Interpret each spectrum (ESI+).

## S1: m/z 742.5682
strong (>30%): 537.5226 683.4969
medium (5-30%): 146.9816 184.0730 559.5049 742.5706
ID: C40H82NNaO7P+; most likely C40H82NO7P as [M+Na]+. No structure assigned. Class: Glycerophospholipids. Confidence 0.95. Observed at 57.4 min.
Annotated peaks: 146.9816 C2H5NaO4P+; 537.5226 C35H69O3+; 559.5049 C35H68NaO3+; 683.4969 C37H73NaO7P+; 742.5706 precursor

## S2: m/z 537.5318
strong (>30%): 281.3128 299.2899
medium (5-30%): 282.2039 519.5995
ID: Best ion formula, uncertain: C34H69N2O2+. This scan alone may not settle the call. Much of the strong signal is not assigned to this ion. Observed at 57.5 min.

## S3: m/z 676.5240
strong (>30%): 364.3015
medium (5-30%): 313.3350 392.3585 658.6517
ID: Best ion formula, uncertain: C37H75NO7P+. This scan alone may not settle the call. Observed at 57.6 min.

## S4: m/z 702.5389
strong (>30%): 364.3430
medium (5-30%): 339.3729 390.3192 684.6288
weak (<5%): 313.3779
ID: Best ion formula, uncertain: C39H77NO7P+. This scan alone may not settle the call. Much of the strong signal is not assigned to this ion. Observed at 57.7 min.

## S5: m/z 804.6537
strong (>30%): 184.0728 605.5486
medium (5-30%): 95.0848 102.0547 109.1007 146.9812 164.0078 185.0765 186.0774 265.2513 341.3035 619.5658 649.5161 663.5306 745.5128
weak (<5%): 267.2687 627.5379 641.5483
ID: By mass alone: 109.1007 C8H13+, 102.0547 C4H8NO2+, 95.0848 C7H11+. Observed at 57.7 min.

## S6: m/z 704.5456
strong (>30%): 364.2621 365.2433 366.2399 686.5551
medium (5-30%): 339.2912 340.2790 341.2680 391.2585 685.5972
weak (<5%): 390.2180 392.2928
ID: Best ion formula, uncertain: C39H77NO7P+. What was isolated is the M+2 isotope of that ion. Confidence 0.65. Observed at 57.8 min.

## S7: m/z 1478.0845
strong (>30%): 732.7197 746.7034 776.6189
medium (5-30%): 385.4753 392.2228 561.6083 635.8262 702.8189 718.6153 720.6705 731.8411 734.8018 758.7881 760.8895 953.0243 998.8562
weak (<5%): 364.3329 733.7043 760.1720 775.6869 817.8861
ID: The ion is C82H156N2NaO14P2+. Another ion of the same compound would help confirm this. Much of the strong signal is not assigned to this ion. Observed at 57.8 min.

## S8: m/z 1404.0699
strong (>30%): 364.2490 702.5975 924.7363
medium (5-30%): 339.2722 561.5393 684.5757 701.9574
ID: Best ion formula, uncertain: C78H153N2O14P2+. Another ion of the same compound would help confirm this. Much of the strong signal is not assigned to this ion. Observed at 57.8 min.

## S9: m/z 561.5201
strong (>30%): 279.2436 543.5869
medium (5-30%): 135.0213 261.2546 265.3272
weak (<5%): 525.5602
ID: Best ion formula, uncertain: C37H69O3+. This scan alone may not settle the call. Much of the strong signal is not assigned to this ion. Observed at 57.8 min.

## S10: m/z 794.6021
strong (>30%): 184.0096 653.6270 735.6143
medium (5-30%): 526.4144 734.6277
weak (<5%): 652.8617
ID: Best ion formula, uncertain: C46H85NO7P+. This scan alone may not settle the call. Observed at 57.9 min.

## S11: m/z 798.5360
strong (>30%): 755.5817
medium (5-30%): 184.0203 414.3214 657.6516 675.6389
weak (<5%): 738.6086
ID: The ion is C45H78NNaO7P+. This scan alone may not settle the call. Much of the strong signal is not assigned to this ion. Observed at 57.9 min.

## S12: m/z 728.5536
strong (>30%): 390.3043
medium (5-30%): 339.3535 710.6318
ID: A weak lead: PE 36:1, C41H80NO8P, [M+H-H2O]+. This scan alone may not settle the call. Confidence 0.70. Observed at 58.0 min.

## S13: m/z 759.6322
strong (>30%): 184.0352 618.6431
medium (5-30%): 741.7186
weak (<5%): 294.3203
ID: Best ion formula, uncertain: C43H88N2O6P+. This scan alone may not settle the call. Observed at 58.1 min.

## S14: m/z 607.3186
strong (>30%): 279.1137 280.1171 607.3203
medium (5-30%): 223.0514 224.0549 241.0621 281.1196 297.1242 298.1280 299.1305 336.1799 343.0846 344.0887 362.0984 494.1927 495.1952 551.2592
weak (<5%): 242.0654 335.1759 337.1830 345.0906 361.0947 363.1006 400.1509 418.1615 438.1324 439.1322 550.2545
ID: Best ion formula, uncertain: C33H51O6P2+. What was isolated is the M+2 isotope of that ion. Observed at 58.1 min.

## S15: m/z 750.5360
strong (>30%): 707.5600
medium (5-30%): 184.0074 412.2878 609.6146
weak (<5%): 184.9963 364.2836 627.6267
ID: The ion is C41H78NNaO7P+. This scan alone may not settle the call. Observed at 58.1 min.

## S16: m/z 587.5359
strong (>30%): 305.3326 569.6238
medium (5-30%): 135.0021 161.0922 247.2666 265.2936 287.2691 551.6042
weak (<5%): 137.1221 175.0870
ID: Best ion formula, uncertain: C39H71O3+. This scan alone may not settle the call. Much of the strong signal is not assigned to this ion. Observed at 58.2 min.

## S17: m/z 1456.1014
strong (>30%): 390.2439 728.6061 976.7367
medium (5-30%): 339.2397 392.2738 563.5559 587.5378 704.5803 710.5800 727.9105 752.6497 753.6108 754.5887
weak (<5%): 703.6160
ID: Best ion formula, uncertain: C82H157N2O14P2+. Another ion of the same compound would help confirm this. Much of the strong signal is not assigned to this ion. Observed at 58.2 min.

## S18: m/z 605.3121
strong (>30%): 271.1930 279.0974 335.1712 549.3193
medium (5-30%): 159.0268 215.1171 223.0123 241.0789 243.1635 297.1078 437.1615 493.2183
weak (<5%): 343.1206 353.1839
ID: The ion is C33H51O6P2+. This scan alone may not settle the call. Observed at 58.3 min.

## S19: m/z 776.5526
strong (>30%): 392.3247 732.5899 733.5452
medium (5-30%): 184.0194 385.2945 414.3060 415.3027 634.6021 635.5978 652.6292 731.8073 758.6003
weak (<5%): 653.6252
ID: The ion is C45H79NO7P+. This scan alone may not settle the call. Much of the strong signal is not assigned to this ion. Observed at 58.3 min.

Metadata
Sample origin: Homo sapiens
Acquired on: LTQ Orbitrap Velos
Time: 3 hours
Method: lipidomics, positive mode
Treatment: MERS-CoV delta16 mutant infection
Material: Calu-3 2B4 cells
Title: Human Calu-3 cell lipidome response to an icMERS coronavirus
